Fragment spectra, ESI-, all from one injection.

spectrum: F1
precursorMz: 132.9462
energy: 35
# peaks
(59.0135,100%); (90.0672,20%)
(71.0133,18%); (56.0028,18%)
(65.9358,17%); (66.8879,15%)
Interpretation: Unassigned. RT = 19.4 min

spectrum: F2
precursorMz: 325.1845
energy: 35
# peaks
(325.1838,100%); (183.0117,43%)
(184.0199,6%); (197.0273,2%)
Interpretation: Tentatively 4-dodecan-6-ylbenzenesulfonic acid, CCCCCCC(CCCCC)c1ccc(S(=O)(=O)O)cc1 or a related isomer (C18H30O3S, [M-H]-). Class: Benzene and substituted derivatives. (p = 0.52). RT = 19.4 min.
Peak formulas, by exact mass: 183.0117 = C8H7O3S- | 184.0199 = C8H8O3S-• | 197.0273 = C9H9O3S- | 325.1838 = C18H29O3S- precursor
Ranked candidates for C18H30O3S [M-H]-: 4-dodecan-3-ylbenzenesulfonic acid, CCCCCCCCCC(CC)c1ccc(S(=O)(=O)O)cc1, p=0.30 | 4-dodecan-2-ylbenzenesulfonic acid, CCCCCCCCCCC(C)c1ccc(S(=O)(=O)O)cc1, p=0.09 | 4-dodecan-6-ylbenzenesulfonic acid, CCCCCCC(CCCCC)c1ccc(S(=O)(=O)O)cc1, p=0.03 | 4-(4,6,8-trimethylnonan-3-yl)benzenesulfonic acid, CCC(c1ccc(S(=O)(=O)O)cc1)C(C)CC(C)CC(C)C, p=0.03 | other, p=0.55

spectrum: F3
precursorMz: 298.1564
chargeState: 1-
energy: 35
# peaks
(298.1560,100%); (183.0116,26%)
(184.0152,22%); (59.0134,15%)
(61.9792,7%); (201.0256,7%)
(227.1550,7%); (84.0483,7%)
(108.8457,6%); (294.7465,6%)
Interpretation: The ion is C16H25O3S-. What was isolated is the M+1 isotope of that ion. RT = 19.4 min

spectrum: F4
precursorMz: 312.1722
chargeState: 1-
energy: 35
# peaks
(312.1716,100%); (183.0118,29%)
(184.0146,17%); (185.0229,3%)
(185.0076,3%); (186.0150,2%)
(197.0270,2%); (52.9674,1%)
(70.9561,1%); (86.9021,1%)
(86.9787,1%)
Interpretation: Ion C17H27O3S-, likely [M-H]- of C17H28O3S; structure open. Class: Benzene and substituted derivatives. What was isolated is the M+1 isotope of that ion. (p = 0.93). RT = 19.4 min

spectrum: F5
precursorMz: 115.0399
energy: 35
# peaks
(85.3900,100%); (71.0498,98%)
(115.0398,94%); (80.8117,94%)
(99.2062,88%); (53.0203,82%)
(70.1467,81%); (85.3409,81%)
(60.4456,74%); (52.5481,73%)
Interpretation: Best ion formula, uncertain: C5H7O3-. This scan alone may not settle the call. Some main peaks are unassigned, so the spectrum may be mixed. The spectrum may be mixed. RT = 19.4 min

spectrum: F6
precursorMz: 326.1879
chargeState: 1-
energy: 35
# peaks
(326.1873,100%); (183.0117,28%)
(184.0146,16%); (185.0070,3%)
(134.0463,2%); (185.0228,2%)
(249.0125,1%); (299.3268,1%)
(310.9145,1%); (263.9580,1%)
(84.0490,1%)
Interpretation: Tentatively 4-dodecan-6-ylbenzenesulfonic acid, CCCCCCC(CCCCC)c1ccc(S(=O)(=O)O)cc1 or a related isomer (C18H30O3S, [M-H]-). Class: Benzene and substituted derivatives. What was isolated is the M+1 isotope of that ion. (p = 0.51). RT = 19.5 min

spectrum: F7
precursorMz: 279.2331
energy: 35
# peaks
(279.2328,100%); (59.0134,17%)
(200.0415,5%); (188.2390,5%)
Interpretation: Best ion formula, uncertain: C18H31O2-. (p = 0.85). RT = 19.5 min.
Peak formulas, by exact mass: 59.0134 = C2H3O2- | 279.2328 = C18H31O2- precursor

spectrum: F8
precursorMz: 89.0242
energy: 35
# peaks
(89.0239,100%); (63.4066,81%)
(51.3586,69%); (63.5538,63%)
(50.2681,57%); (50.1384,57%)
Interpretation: Best ion formula, uncertain: C3H5O3-. May be an in-source fragment. Some main peaks are unassigned, so the spectrum may be mixed. RT = 19.5 min

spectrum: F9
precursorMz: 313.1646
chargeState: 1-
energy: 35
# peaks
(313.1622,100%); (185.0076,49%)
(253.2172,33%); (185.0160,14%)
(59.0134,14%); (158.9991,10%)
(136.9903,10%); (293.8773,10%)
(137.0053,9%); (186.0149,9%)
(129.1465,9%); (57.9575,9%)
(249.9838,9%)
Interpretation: Best ion formula, uncertain: C17H27O3S-. What was isolated is the M+2 isotope of that ion. RT = 19.5 min

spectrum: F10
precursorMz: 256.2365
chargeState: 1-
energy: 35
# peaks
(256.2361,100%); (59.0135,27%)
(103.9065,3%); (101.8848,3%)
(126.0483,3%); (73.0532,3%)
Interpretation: Ion C16H31O2-, likely [M-H]- of C16H32O2; structure open. What was isolated is the M+1 isotope of that ion. (p = 0.72). RT = 19.5 min

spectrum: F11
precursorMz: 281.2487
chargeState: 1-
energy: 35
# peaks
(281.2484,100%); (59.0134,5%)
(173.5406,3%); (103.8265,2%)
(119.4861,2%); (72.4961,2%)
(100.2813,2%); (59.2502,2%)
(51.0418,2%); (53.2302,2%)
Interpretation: The ion is C18H33O2-. This scan alone may not settle the call. RT = 19.5 min

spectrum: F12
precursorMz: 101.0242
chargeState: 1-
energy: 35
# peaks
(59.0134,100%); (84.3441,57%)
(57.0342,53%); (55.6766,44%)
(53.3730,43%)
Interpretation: Ion C4H5O3-, likely [M-H]- of C4H6O3; structure open. (p = 0.95). RT = 19.5 min.
Peak formulas, by exact mass: 57.0342 = C3H5O- (CO2 lost) | 59.0134 = C2H3O2- (C2H2O lost)

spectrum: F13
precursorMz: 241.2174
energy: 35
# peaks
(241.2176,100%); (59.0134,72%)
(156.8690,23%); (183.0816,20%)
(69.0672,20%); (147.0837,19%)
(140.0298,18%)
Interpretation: Best ion formula, uncertain: C15H29O2-. RT = 19.5 min

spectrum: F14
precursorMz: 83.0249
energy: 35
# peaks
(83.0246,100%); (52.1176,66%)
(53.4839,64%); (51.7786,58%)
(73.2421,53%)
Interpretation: Best ion formula, uncertain: C3H3N2O-. This scan alone may not settle the call. Some main peaks are unassigned, so the spectrum may be mixed. RT = 19.5 min

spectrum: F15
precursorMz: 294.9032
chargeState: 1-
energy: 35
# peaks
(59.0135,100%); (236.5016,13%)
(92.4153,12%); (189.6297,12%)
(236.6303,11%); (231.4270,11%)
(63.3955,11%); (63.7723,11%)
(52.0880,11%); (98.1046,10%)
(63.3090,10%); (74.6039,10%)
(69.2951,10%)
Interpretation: Likely salt cluster ion: C4H6O8ClK2-. This scan alone may not settle the call. (p = 0.94). RT = 19.5 min

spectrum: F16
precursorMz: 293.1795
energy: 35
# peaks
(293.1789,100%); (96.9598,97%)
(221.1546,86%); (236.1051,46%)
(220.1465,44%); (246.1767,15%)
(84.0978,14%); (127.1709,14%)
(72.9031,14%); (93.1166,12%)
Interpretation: Likely Myristyl sulfate, CCCCCCCCCCCCCCOS(=O)(=O)O or a close isomer (C14H30O4S, [M-H]-). Class: Organic sulfuric acids and derivatives. This scan alone may not settle the call. (p = 0.75). RT = 19.5 min.
Peak formulas, by exact mass: 96.9598 = HO4S- | 221.1546 = C14H21O2- (H8O2S lost) | 293.1789 = C14H29O4S- precursor
Ranked candidates for C14H30O4S [M-H]-: Myristyl sulfate, CCCCCCCCCCCCCCOS(=O)(=O)O, p=0.75 | other, p=0.25

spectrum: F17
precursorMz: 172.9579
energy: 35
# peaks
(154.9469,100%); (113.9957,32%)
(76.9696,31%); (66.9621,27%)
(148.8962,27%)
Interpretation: Reads as inorganic or metal-containing ion. (p = 0.65). RT = 19.5 min

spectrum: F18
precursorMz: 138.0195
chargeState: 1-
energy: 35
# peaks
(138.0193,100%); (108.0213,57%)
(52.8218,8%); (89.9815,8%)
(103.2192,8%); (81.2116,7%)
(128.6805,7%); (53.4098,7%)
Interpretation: The ion is C6H4NO3-. This scan alone may not settle the call. RT = 19.5 min

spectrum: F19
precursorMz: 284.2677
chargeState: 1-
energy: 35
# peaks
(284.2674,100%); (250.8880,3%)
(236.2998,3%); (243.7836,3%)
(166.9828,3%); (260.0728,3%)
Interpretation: Best ion formula, uncertain: C18H35O2-. What was isolated is the M+1 isotope of that ion. RT = 19.5 min

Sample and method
Source: Vibrio cholerae
MS platform: Thermo Fusion Orbitrap
Study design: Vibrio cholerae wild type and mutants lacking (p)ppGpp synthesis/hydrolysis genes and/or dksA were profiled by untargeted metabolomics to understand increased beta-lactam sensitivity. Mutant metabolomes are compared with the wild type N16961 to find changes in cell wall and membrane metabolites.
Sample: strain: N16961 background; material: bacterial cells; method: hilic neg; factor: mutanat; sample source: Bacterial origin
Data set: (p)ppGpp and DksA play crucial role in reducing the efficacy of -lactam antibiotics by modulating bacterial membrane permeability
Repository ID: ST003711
